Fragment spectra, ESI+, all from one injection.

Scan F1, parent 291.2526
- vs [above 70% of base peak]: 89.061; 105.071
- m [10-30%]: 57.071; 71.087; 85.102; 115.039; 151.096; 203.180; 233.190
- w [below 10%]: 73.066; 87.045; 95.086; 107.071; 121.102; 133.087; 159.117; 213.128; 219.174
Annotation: C16H35O4+; most likely C16H34O4 as [M+H]+. No structure assigned. (p = 0.88). tR 847 s.
Peak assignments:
57.071: C4H9+
71.087: C5H11+
73.066: C4H9O+
85.102: C6H13+
87.045: C4H7O2+
95.086: C7H11+
105.071: C8H9+
107.071: C4H11O3+
121.102: C9H13+
151.096: C6H15O4+
203.180: C15H23+ (loss of CH12O4)
Chance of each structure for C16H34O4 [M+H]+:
2-[2-(2-decoxyethoxy)ethoxy]ethanol, CCCCCCCCCCOCCOCCOCCO (30%)
2-[2-[2-(3-methylnonoxy)ethoxy]ethoxy]ethanol, CCCCCCC(C)CCOCCOCCOCCO (5%)
2-[2-[2-(7-methylnonoxy)ethoxy]ethoxy]ethanol, CCC(C)CCCCCCOCCOCCOCCO (4%)
something else (61%)

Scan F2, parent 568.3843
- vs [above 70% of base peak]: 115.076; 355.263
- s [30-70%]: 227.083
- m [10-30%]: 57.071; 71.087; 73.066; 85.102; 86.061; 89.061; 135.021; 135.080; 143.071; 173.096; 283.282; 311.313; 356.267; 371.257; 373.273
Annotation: Ion formula probably C31H54NO8+. (p = 0.84). tR 847 s.
Peak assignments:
57.071: C4H9+
71.087: C5H11+
73.066: C4H9O+
85.102: C6H13+
115.076: C6H11O2+
135.080: C9H11O+
173.096: C12H13O+
373.273: C24H37O3+

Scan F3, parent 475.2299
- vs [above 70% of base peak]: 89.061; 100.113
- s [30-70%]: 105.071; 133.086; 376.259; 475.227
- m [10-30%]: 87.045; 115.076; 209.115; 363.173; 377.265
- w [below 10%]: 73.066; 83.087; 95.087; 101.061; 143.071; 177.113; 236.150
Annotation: Fragments with one fitting formula: 105.071 C8H9+, 101.061 C5H9O2+, 100.113 C6H14N+, 95.087 C7H11+, 89.061 C4H9O2+, 87.045 C4H7O2+, 83.087 C6H11+, 73.066 C4H9O+. tR 849 s.

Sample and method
Sample origin: Fusarium fujikuroi
Instrument: Q Exactive
Study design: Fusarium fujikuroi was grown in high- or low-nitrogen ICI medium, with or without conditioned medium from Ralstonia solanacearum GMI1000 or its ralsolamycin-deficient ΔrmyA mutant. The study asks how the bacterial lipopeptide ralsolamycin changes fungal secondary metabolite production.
Medium: high-nitrogen ICI medium (60 mM NH4NO3)
Material: culture extract
Treatment: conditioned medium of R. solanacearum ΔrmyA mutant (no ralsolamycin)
Study: Fusarium
